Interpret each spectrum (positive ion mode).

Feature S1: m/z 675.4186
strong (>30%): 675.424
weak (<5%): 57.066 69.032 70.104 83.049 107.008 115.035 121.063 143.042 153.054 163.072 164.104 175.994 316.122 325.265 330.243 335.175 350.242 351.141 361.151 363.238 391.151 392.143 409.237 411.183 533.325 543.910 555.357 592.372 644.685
Likely formula C40H60O7 ([M+Na]+, ion C40H60NaO7+). This scan alone may not settle the call. RT = 3.2 min

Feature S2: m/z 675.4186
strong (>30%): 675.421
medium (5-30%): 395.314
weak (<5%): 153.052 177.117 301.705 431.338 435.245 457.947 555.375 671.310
Likely formula C40H60O7 ([M+Na]+, ion C40H60NaO7+). This scan alone may not settle the call. RT = 3.3 min

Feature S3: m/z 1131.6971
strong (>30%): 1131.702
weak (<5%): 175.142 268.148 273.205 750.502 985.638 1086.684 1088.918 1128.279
Neutral losses: CH3NO to 1086.684, C6H10O4 to 985.638. RT = 3.3 min

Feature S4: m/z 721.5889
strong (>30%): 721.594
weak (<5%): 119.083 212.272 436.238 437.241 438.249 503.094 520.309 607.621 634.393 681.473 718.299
Best ion formula, uncertain: C51H77O2+. This scan alone may not settle the call. RT = 3.3 min

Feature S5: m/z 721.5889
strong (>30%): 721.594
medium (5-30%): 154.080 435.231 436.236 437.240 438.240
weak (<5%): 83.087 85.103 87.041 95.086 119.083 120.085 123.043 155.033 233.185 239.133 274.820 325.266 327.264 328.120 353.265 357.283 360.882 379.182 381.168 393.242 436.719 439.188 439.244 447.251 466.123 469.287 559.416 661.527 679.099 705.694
Best ion formula, uncertain: C51H77O2+. This scan alone may not settle the call. RT = 3.3 min

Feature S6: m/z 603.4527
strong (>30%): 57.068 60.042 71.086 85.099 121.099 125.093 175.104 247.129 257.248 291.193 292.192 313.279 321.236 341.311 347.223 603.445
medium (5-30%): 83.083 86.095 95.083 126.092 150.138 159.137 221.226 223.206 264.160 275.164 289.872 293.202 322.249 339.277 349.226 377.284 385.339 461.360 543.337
Fragments with one fitting formula: 126.092 C7H12NO+, 86.095 C5H12N+, 85.099 C6H13+, 71.086 C5H11+, 57.068 C4H9+. RT = 3.3 min

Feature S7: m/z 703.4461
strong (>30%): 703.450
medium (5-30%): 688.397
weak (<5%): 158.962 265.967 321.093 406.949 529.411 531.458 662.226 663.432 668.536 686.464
Best ion formula, uncertain: C42H64NaO7+. This scan alone may not settle the call. RT = 3.3 min

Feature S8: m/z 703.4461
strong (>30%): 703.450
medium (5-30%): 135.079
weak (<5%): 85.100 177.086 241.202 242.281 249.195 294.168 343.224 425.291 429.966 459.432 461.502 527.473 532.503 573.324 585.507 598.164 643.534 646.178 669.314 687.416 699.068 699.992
Best ion formula, uncertain: C42H64NaO7+. This scan alone may not settle the call. RT = 3.3 min

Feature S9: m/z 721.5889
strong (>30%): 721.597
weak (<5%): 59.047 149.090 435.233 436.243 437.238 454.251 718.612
Best ion formula, uncertain: C51H77O2+. This scan alone may not settle the call. RT = 3.4 min

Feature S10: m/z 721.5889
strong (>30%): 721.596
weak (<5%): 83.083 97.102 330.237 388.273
Best ion formula, uncertain: C51H77O2+. This scan alone may not settle the call. RT = 3.4 min

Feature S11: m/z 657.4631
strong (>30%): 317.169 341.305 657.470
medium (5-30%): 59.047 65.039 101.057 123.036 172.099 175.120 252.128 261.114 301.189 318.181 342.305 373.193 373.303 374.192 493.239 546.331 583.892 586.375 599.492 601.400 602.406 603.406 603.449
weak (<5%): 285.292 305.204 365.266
Neutral losses: C4H8 to 601.400. Fragments with one fitting formula: 65.039 C5H5+. RT = 3.4 min

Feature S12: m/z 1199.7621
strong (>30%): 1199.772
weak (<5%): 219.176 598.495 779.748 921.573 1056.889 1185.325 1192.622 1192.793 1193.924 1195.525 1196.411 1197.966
Best ion formula, uncertain: C73H108NaO12+. This scan alone may not settle the call. RT = 3.4 min

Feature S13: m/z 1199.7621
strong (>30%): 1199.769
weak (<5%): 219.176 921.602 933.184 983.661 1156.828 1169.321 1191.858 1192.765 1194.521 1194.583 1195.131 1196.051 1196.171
Best ion formula, uncertain: C73H108NaO12+. This scan alone may not settle the call. RT = 3.4 min

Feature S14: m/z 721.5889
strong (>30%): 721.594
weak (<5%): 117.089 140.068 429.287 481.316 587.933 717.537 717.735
Best ion formula, uncertain: C51H77O2+. This scan alone may not settle the call. RT = 3.4 min

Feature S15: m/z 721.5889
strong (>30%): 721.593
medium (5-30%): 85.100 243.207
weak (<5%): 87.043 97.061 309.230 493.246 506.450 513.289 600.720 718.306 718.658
Best ion formula, uncertain: C51H77O2+. This scan alone may not settle the call. RT = 3.4 min

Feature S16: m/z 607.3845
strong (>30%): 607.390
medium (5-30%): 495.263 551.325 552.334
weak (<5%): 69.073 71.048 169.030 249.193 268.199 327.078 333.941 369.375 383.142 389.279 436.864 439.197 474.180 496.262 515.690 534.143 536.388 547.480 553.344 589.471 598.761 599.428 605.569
Fragments: 553.344 C34H50O4P+, 551.325 C34H48O4P+, 495.263 C30H40O4P+, 383.142 C22H24O4P+. Likely formula C38H55O4P ([M+H]+, ion C38H56O4P+). RT = 3.5 min.
Chance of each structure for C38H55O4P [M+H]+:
- 0.17 CC(C)(C)c1ccc(OP(=O)(Oc2ccc(C(C)(C)C)cc2C(C)(C)C)Oc2ccc(C(C)(C)C)cc2C(C)(C)C)cc1 (in silico)
- 0.03 (2-tert-butylphenyl) bis(2,4-ditert-butylphenyl) phosphate, CC(C)(C)c1ccc(OP(=O)(Oc2ccccc2C(C)(C)C)Oc2ccc(C(C)(C)C)cc2C(C)(C)C)c(C(C)(C)C)c1
- 0.80 not listed

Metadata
Organism: Antarctic bacteria
MS platform: Agilent QTOF
Preparation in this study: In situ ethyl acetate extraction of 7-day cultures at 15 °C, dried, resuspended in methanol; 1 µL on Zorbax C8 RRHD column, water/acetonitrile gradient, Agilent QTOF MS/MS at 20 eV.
This injection: treatment: untreated control; medium: GYA
Dataset: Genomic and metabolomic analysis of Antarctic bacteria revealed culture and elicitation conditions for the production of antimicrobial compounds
Keywords: Metabolome, Antarctic, Bacteria
